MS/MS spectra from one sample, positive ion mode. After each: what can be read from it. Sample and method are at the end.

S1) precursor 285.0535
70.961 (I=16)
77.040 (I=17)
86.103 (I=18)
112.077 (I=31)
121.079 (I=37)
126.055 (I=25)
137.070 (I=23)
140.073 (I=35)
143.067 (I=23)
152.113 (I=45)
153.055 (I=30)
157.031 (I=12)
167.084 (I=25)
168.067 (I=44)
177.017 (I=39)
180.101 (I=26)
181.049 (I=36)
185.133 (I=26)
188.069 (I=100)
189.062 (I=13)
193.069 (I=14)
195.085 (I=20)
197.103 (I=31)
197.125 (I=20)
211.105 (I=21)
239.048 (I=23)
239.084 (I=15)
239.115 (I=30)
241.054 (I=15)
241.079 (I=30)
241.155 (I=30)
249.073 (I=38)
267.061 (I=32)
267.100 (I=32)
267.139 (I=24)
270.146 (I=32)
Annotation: Losses from the precursor: CH2O2 to 239.048. By mass alone: 168.067 C8H10NO3+, 112.077 C6H10NO+, 77.040 C6H5+. It comes off at 341 s.

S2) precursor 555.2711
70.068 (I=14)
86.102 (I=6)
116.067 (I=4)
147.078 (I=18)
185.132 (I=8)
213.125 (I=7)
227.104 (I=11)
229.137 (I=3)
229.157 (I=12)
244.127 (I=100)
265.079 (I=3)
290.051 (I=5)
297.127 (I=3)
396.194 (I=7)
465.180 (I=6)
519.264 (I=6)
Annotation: Unassigned. It comes off at 340 s.

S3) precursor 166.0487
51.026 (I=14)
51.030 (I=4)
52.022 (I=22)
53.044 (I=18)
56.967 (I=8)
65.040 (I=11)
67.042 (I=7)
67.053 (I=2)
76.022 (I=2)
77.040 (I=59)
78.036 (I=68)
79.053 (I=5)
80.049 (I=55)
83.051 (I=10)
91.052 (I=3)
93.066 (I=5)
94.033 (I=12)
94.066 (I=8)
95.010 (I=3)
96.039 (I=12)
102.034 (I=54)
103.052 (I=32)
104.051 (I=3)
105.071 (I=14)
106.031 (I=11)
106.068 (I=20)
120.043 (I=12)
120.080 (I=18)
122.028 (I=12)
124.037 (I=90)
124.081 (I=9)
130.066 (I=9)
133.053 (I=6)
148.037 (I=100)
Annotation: Losses from the precursor: CH2O2 to 120.043, CH2O2 + H2O to 102.034, C3H2O3 to 80.049. By mass alone: 102.034 C7H4N+, 94.066 C6H8N+, 80.049 C5H6N+, 65.040 C5H5+. It comes off at 341 s.

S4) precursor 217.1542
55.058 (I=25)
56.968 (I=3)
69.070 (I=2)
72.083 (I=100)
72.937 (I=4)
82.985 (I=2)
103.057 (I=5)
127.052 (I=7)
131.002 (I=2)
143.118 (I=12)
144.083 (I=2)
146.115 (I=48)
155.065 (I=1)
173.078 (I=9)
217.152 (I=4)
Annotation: Ion formula probably C10H21N2O3+. This ion alone may not settle the call. Much of the strong signal is not assigned to this ion. It comes off at 342 s.

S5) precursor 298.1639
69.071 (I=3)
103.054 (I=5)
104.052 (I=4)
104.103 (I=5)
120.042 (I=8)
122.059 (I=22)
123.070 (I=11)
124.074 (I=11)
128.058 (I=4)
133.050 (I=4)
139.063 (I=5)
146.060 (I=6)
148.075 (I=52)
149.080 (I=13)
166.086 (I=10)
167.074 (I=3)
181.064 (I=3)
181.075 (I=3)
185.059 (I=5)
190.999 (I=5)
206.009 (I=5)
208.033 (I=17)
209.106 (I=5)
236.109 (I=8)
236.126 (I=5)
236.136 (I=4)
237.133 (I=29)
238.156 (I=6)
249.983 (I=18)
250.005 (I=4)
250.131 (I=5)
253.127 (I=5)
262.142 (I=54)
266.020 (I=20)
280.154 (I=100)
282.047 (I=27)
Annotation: Losses from the precursor: H2O to 280.154. By mass alone: 103.054 C8H7+. It comes off at 344 s.

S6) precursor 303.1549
56.049 (I=15) (C3H6N+)
70.069 (I=9)
72.082 (I=27)
73.085 (I=11)
84.044 (I=44) (C4H6NO+)
85.075 (I=5)
86.097 (I=100) (C5H12N+)
87.101 (I=12)
98.098 (I=8) (C6H12N+)
102.055 (I=15) (C4H8NO2+)
128.107 (I=72) (C7H14NO+ (C6H9NO5 lost))
130.050 (I=44) (C5H8NO3+ (C8H15NO3 lost))
130.078 (I=8)
142.068 (I=7)
143.117 (I=26)
144.105 (I=21)
144.118 (I=9)
148.059 (I=58)
156.080 (I=8)
156.099 (I=10)
156.105 (I=7)
167.076 (I=16)
171.116 (I=9)
172.117 (I=10)
174.108 (I=26)
180.073 (I=7)
182.986 (I=7)
185.077 (I=5) (C4H13N2O6+ (C9H10 lost))
185.106 (I=15)
185.122 (I=11)
185.135 (I=4)
188.083 (I=7)
213.105 (I=23)
241.056 (I=7)
243.033 (I=8)
285.128 (I=23)
Annotation: Ion formula probably C13H23N2O6+. (p = 0.58). It comes off at 341 s.
Ranked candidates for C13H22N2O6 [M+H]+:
2-[[(2S)-2-acetamidohexanoyl]amino]pentanedioic acid, CCCCC(NC(C)=O)C(=O)NC(CCC(=O)O)C(=O)O: 19%
CC(=O)NC(CC(C)C)C(=O)NC(CCC(=O)O)C(=O)O (in silico): 4%
none of these: 77%

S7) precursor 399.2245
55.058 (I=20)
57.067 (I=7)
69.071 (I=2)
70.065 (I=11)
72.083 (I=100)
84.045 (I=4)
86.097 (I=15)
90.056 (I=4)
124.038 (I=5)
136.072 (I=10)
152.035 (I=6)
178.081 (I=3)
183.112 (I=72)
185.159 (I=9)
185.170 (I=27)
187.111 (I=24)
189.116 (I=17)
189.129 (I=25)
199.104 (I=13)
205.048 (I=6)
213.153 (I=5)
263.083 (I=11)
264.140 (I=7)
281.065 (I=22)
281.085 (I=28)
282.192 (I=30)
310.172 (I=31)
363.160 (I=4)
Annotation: By mass alone: 86.097 C5H12N+, 70.065 C4H8N+. It comes off at 343 s.

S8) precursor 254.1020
55.021 (I=9)
67.056 (I=14)
68.052 (I=7)
77.040 (I=6) (C6H5+ (C6H11NO5 lost))
81.035 (I=5) (C5H5O+ (C7H11NO4 lost))
82.070 (I=5)
86.061 (I=100) (C4H8NO+ (C8H8O4 lost))
87.046 (I=5)
94.064 (I=7) (C6H8N+ (C6H8O5 lost))
95.051 (I=8)
98.064 (I=8)
107.052 (I=6)
108.042 (I=6)
109.080 (I=13)
110.057 (I=7)
118.061 (I=8)
119.073 (I=11) (C8H9N+•)
122.059 (I=5)
123.046 (I=33)
130.065 (I=21) (C9H8N+ (C3H8O5 lost))
133.052 (I=5)
134.100 (I=10)
138.088 (I=7)
146.060 (I=5) (C9H8NO+ (C3H8O4 lost))
147.075 (I=7)
148.075 (I=9) (C9H10NO+ (C3H6O4 lost))
150.054 (I=10)
151.040 (I=80) (C8H7O3+ (C4H9NO2 lost))
158.054 (I=25)
162.065 (I=5)
162.091 (I=11) (C10H12NO+ (C2H4O4 lost))
166.087 (I=25) (C9H12NO2+ (C3H4O3 lost))
208.098 (I=13) (C11H14NO3+ (CH2O2 lost))
218.079 (I=54)
236.067 (I=13)
236.098 (I=11)
Annotation: Likely formula C12H15NO5 ([M+H]+, ion C12H16NO5+). (p = 0.80). It comes off at 340 s.
Ranked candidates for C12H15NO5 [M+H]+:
4-[(2,4-dimethyl-6-oxopyran-3-carbonyl)amino]butanoic acid, Cc1cc(=O)oc(C)c1C(=O)NCCCC(=O)O: 29%
none of these: 71%

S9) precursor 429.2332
70.068 (I=21)
72.083 (I=33)
73.087 (I=17)
86.096 (I=23) (C5H12N+)
102.054 (I=17) (C4H8NO2+)
116.066 (I=41)
141.069 (I=17)
155.082 (I=12) (C7H11N2O2+)
158.082 (I=28) (C7H12NO3+)
166.994 (I=13) (C2H3N2O7+)
173.093 (I=69) (C7H13N2O3+)
184.080 (I=20)
187.104 (I=38)
197.097 (I=21) (C14H13O+)
197.123 (I=15)
198.086 (I=34)
201.088 (I=100) (C8H13N2O4+)
214.118 (I=62) (C9H16N3O3+)
215.102 (I=34) (C9H15N2O4+)
215.121 (I=71)
215.138 (I=18)
216.139 (I=18) (C14H18NO+)
227.089 (I=15) (C6H15N2O7+)
229.158 (I=26) (C16H21O+)
279.105 (I=12)
304.172 (I=17)
311.074 (I=13)
314.175 (I=26)
314.194 (I=13) (C11H28N3O7+ (C8H5N lost))
365.180 (I=28)
367.169 (I=19)
393.206 (I=53)
411.143 (I=15)
411.204 (I=59)
411.226 (I=27) (C19H31N4O6+ (H2O lost))
429.232 (I=20) (C19H33N4O7+ precursor)
Annotation: Ion formula probably C19H33N4O7+. (p = 0.59). It comes off at 343 s.

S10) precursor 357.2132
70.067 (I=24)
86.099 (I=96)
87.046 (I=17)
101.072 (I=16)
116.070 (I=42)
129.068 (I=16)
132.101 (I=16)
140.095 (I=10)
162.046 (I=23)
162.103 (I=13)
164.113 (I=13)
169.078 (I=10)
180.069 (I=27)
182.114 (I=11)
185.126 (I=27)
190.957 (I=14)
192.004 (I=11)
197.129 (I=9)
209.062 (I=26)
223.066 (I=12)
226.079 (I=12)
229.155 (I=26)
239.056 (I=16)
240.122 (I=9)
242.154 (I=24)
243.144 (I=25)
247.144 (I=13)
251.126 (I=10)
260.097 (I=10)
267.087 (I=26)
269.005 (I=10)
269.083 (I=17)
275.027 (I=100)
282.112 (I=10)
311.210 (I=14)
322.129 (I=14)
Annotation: Ion formula probably C16H29N4O5+. The call may need more than this one scan. Much of the strong signal is not assigned to this ion. It comes off at 341 s.

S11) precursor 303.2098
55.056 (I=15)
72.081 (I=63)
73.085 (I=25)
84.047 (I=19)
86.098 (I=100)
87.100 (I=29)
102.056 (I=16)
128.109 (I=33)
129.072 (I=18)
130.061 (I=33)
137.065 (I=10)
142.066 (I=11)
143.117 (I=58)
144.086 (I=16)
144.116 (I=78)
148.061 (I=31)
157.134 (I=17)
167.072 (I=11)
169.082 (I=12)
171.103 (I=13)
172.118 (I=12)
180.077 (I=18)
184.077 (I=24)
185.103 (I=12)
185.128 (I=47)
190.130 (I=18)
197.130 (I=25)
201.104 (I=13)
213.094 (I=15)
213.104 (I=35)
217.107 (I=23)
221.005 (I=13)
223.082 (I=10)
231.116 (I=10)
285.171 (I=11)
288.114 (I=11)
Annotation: Ion formula probably C14H28N3O4+. What was isolated is the M+1 isotope of that ion. It comes off at 343 s.

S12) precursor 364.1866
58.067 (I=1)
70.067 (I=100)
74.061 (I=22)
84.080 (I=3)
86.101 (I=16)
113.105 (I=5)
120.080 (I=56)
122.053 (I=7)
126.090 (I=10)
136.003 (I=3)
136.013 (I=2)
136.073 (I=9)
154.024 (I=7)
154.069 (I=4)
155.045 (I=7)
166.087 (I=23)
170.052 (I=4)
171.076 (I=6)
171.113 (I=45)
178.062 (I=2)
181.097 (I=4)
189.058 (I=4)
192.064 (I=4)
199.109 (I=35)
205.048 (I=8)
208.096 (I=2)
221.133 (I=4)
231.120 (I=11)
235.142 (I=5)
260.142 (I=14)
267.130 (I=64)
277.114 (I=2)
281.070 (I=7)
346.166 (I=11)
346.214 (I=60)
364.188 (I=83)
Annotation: Likely formula C18H25N3O5 ([M+H]+, ion C18H26N3O5+). It comes off at 344 s.

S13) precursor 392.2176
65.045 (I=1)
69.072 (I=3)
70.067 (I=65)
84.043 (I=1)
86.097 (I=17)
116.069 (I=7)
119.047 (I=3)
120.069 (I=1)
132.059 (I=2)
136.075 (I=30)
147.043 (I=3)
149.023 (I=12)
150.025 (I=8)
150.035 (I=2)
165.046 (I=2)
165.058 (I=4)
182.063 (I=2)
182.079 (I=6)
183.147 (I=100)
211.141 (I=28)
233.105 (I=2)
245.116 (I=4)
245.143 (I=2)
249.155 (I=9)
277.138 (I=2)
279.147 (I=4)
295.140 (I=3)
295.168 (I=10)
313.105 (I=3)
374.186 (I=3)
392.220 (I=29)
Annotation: Ion formula probably C20H30N3O5+. The call may need more than this one scan. Much of the strong signal is not assigned to this ion. It comes off at 343 s.

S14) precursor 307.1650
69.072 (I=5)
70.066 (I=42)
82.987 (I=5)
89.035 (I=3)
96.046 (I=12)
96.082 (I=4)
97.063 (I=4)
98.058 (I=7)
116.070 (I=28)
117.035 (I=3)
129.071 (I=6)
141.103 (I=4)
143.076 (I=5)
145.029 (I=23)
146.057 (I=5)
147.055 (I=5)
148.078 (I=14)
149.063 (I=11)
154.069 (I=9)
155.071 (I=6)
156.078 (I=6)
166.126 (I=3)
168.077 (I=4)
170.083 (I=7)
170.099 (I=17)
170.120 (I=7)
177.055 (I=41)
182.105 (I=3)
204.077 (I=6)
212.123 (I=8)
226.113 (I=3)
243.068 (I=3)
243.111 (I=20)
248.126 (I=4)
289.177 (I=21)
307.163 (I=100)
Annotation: Formula candidates: C16H23N2O4+ 0.26. By mass alone: 141.103 C7H13N2O+, 129.071 C10H9+, 116.070 C5H10NO2+, 70.066 C4H8N+. Commonly read as 70.066 (proline immonium), though other structures fit. It comes off at 344 s.

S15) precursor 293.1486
60.047 (I=6)
77.038 (I=7) (C6H5+)
79.060 (I=4)
86.098 (I=12) (C5H12N+)
91.055 (I=13) (C7H7+)
105.072 (I=12)
107.050 (I=12) (C7H7O+ (C8H14N2O3 lost))
115.052 (I=7)
115.063 (I=5)
117.060 (I=12)
119.077 (I=7)
123.044 (I=15) (C7H7O2+ (C8H14N2O2 lost))
130.064 (I=33) (C9H8N+ (C6H13NO4 lost))
131.069 (I=4)
132.080 (I=100) (C9H10N+ (C6H11NO4 lost))
134.057 (I=7)
135.046 (I=17) (C8H7O2+ (C7H14N2O2 lost))
137.060 (I=4) (C8H9O2+ (C7H12N2O2 lost))
143.047 (I=4)
144.080 (I=9)
145.058 (I=4)
152.071 (I=40) (C8H10NO2+ (C7H11NO2 lost))
160.075 (I=13) (C10H10NO+ (C5H11NO3 lost))
171.043 (I=8)
171.115 (I=5)
172.074 (I=4)
178.086 (I=26) (C10H12NO2+ (C5H9NO2 lost))
199.082 (I=11)
199.093 (I=3)
219.114 (I=13) (C12H15N2O2+ (C3H6O2 lost))
220.134 (I=14) (C13H18NO2+ (C2H3NO2 lost))
247.110 (I=24)
265.118 (I=5) (C13H17N2O4+ (C2H4 lost))
265.152 (I=21)
275.093 (I=6)
293.153 (I=5) (C15H21N2O4+ precursor)
Annotation: Likely formula C15H20N2O4 ([M+H]+, ion C15H21N2O4+). (p = 0.84). It comes off at 344 s.

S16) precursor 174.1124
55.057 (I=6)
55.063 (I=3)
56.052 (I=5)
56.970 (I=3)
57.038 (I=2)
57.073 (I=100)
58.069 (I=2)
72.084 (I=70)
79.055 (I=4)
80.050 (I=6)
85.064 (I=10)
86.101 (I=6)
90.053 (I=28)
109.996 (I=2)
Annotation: The ion is C8H16NO3+. Much of the strong signal is not assigned to this ion. It comes off at 343 s.

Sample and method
Source given for the study: vinegar
MS platform: Agilent 5977B,  TripleTOF5600
Material: commercial vinegar
Data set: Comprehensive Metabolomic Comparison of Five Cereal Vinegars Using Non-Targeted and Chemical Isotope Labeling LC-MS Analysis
Keywords: GC-MS, LC-MS
Accession: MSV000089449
